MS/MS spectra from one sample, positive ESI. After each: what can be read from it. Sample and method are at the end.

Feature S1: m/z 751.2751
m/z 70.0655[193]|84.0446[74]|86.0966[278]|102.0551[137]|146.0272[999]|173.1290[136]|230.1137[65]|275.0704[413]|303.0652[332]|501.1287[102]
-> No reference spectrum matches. No formula scored well. Fragments with one fitting formula: 173.1290 C8H17N2O2+, 102.0551 C4H8NO2+, 86.0966 C5H12N+, 84.0446 C4H6NO+, 70.0655 C4H8N+. Often a marker: 86.0966 (leucine or isoleucine immonium), 70.0655 (proline immonium); isomers are possible. RT = 328 s

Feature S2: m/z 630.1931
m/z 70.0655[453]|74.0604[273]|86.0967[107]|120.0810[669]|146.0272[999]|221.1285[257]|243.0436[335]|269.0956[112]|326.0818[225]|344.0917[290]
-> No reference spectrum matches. No formula scored well. Fragments with one fitting formula: 120.0810 C8H10N+, 86.0967 C5H12N+, 74.0604 C3H8NO+, 70.0655 C4H8N+. Often a marker: 120.0810 (phenylalanine immonium), 70.0655 (proline immonium); isomers are possible. RT = 402 s

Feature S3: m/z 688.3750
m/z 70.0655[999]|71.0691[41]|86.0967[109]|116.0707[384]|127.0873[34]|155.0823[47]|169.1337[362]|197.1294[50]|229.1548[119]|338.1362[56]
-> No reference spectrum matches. No formula scored well. Fragments with one fitting formula: 169.1337 C9H17N2O+, 116.0707 C5H10NO2+, 86.0967 C5H12N+, 70.0655 C4H8N+. Often a marker: 70.0655 (proline immonium); isomers are possible. RT = 417 s

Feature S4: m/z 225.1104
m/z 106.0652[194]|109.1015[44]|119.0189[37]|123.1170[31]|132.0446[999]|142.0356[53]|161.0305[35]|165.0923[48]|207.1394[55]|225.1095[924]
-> Ion formula C10H18NaO4+; adduct and structure open. This ion alone may not settle the call. Some main peaks are unassigned, so the spectrum may be mixed. RT = 527 s

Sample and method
Source given for the study: 818|Bacteroides thetaiotaomicron
Acquired on: Q Exactive
Medium: PSB
Extract: C18 SPE, methanol-water (1:1)
Time: 0 h
Treatment: Ketchup extract
Method: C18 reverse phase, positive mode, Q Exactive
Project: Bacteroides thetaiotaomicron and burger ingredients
